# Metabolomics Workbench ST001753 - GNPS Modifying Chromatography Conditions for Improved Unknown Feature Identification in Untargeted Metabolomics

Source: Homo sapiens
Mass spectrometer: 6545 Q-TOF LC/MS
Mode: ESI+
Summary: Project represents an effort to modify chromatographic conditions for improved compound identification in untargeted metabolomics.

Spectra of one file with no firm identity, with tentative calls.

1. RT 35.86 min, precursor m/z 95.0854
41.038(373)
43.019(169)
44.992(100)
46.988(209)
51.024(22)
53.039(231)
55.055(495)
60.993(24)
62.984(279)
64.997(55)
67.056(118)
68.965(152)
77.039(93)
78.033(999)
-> Composition C7H11+; not identified further. Some main peaks are unassigned, so the spectrum may be mixed.

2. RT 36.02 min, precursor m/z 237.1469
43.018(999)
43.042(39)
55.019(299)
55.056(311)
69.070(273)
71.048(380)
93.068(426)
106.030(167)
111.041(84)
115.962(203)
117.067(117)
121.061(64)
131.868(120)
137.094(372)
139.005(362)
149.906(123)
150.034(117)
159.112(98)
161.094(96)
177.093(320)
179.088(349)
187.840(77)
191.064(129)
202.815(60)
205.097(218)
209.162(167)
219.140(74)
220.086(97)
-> Tentative composition C14H21O3+. This spectrum alone may not be enough to confirm it. Some main peaks are unassigned, so the spectrum may be mixed.

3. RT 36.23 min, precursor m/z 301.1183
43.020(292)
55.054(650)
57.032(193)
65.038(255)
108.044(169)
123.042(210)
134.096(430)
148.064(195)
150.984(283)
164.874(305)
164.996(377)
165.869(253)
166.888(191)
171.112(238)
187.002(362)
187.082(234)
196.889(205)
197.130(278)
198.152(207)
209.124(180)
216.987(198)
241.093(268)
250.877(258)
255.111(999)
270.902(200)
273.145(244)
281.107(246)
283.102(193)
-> Ion C16H17N2O4+, likely [M+H]+ of C16H16N2O4; structure open. Some main peaks are unassigned, so the spectrum may be mixed.

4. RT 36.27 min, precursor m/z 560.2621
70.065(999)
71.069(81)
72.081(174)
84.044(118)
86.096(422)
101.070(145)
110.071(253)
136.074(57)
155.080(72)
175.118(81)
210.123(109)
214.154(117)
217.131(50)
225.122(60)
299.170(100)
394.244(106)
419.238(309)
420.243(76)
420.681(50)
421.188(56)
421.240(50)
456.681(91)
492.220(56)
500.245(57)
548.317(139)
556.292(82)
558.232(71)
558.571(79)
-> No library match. No confident formula. Small ions: 101.070 C4H9N2O+, 86.096 C5H12N+, 84.044 C4H6NO+, 72.081 C4H10N+, 70.065 C4H8N+. Often a marker: 86.096 (leucine or isoleucine immonium), 70.065 (proline immonium); isomers are possible.

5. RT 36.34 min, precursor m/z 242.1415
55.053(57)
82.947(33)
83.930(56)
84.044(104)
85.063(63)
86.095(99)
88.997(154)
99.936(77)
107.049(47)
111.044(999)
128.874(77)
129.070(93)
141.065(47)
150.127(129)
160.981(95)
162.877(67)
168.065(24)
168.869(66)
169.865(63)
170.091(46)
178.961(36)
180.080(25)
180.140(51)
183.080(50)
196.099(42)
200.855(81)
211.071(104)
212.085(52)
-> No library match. No confident formula. Small ions: 150.127 C10H16N+, 55.053 C4H7+.

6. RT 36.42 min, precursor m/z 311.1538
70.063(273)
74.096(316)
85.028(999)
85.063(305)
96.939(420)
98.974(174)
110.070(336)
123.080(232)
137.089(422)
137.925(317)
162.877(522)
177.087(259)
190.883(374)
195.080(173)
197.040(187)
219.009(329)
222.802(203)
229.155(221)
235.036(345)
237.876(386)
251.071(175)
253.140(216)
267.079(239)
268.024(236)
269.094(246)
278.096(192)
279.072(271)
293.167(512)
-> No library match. No confident formula. Small ions: 85.028 C4H5O2+, 74.096 C4H12N+.

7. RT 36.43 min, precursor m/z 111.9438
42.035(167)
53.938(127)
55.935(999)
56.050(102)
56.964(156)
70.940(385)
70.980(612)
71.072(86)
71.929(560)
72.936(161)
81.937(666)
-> Reads as inorganic or metal-containing ion. (p = 0.80)

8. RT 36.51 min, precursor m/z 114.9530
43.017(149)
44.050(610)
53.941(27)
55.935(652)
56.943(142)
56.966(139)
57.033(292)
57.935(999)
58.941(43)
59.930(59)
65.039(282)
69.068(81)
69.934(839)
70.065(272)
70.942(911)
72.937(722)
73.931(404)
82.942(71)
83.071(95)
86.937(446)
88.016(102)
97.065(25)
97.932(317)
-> Reads as inorganic or metal-containing ion. (p = 0.80)
